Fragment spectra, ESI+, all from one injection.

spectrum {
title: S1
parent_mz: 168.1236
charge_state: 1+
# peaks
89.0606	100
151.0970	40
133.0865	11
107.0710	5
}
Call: Mass differences fit NH3 to 151.0970, H2O + NH3 to 133.0865. Likely Triethylene glycol, OCCOCCOCCO (C6H14O4, [M+NH4]+). Confidence 0.81. Eluted at 2.3 min. Collision energy 35.
Chance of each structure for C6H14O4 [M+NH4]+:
- Triethylene glycol, OCCOCCOCCO: 81%
- not listed: 19%

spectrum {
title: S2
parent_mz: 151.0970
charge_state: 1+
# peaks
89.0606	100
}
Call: Likely Triethylene glycol, OCCOCCOCCO (C6H14O4, [M+H]+). Class: Organooxygen compounds. Confidence 0.81. Eluted at 2.1 min. Collision energy 35.
Chance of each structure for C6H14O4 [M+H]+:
- Triethylene glycol, OCCOCCOCCO: 81%
- not listed: 19%

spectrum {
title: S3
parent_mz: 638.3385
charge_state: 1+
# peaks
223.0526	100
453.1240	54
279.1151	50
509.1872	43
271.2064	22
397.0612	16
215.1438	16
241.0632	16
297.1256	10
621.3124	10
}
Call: Tentatively CC(C)(C)c1ccc(OP2OCC3(CO2)COP(=O)(Oc2ccc(C(C)(C)C)cc2C(C)(C)C)OC3)c(C(C)(C)C)c1 (C33H50O7P2, [M+NH4]+). Confidence 0.53. Eluted at 1.8 min. Collision energy 35.
Chance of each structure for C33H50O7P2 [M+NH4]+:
- CC(C)(C)c1ccc(OP2OCC3(CO2)COP(=O)(Oc2ccc(C(C)(C)C)cc2C(C)(C)C)OC3)c(C(C)(C)C)c1: 53%
- not listed: 47%

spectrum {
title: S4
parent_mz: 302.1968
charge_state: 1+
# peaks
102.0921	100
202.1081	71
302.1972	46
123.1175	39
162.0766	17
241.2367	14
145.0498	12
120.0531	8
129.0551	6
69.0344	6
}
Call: Tentatively CC1(C)CC(OC(=O)CCC(=O)O)CC(C)(C)N1CCO or a related isomer (C15H27NO5, [M+H]+). Confidence 0.50. Eluted at 2.0 min. Collision energy 35.
Chance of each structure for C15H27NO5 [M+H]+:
- CC1(C)CC(O)CC(C)(C)N1CCOC(=O)CCC(=O)O: 30%
- CC1(C)CC(OC(=O)CCC(=O)O)CC(C)(C)N1CCO: 30%
- not listed: 40%

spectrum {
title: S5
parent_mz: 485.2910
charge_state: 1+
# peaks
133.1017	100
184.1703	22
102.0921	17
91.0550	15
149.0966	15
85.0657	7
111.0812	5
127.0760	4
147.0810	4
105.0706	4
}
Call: Likely CCCc1ccc(C2OC(C(O)CO)C3OC(c4ccc(CCC)cc4)OC(CCC)C3O2)cc1 (C29H40O6, [M+H]+). Class: Benzene and substituted derivatives. Confidence 0.71. Eluted at 1.6 min. Collision energy 35.
Chance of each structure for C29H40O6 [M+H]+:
- CCCc1ccc(C2OC(C(O)CO)C3OC(c4ccc(CCC)cc4)OC(CCC)C3O2)cc1: 71%
- not listed: 29%

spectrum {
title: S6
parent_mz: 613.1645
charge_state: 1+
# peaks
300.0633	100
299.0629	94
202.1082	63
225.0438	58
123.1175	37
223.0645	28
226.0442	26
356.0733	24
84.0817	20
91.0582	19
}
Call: Fragments with one fitting formula: 123.1175 C9H15+, 84.0817 C5H10N+. No formula scored well. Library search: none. Eluted at 1.4 min. Collision energy 35.

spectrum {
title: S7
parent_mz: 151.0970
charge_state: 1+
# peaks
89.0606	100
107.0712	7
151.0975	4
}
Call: Likely Triethylene glycol, OCCOCCOCCO (C6H14O4, [M+H]+). Class: Organooxygen compounds. Confidence 0.81. Eluted at 2.6 min. Collision energy 35.
Chance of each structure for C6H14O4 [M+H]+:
- Triethylene glycol, OCCOCCOCCO: 81%
- not listed: 19%

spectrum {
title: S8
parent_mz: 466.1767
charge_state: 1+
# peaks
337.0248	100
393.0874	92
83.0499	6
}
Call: Fragments with one fitting formula: 83.0499 C5H7O+. No formula scored well. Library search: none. Eluted at 1.6 min. Collision energy 35.

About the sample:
Sample origin: Mus musculus
MS platform: Thermo Q Exactive Orbitrap
Study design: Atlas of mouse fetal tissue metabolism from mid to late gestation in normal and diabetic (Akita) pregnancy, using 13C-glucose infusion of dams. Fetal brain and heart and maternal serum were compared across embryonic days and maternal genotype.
Run details: treatment: 13C-glucose infusion of dam for 3 hours; time: embryonic day 10; material: fetal heart; genotype: Akita diabetic dam; health: diabetic pregnancy (hyperglycemic)
Data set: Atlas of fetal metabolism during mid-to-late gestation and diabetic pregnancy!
